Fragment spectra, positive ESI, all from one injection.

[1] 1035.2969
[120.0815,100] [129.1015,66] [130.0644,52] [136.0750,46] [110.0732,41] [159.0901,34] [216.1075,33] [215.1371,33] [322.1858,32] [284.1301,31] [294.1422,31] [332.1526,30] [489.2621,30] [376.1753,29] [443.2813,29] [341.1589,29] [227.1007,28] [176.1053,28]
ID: Low-mass fragments fit 130.0644 C9H8N+. Elutes at 406 s.

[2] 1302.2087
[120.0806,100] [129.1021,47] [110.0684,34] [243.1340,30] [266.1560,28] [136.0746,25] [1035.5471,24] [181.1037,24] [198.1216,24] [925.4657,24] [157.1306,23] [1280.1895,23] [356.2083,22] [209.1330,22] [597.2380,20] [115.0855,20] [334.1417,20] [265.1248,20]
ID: Low-mass fragments fit 129.1021 C6H13N2O+, 120.0806 C8H10N+, 115.0855 C5H11N2O+. Elutes at 404 s.

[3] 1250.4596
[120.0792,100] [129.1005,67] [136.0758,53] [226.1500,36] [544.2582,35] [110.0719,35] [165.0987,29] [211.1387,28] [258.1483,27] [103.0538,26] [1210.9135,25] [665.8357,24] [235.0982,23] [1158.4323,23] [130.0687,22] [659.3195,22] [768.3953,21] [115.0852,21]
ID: Low-mass fragments fit 136.0758 C8H10NO+, 115.0852 C5H11N2O+, 103.0538 C8H7+. Elutes at 405 s.

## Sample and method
Source: Mus musculus
Acquired on: maXis
Preparation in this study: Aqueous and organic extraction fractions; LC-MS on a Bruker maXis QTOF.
Extract: aqueous
Project: Mouse dataset
Repository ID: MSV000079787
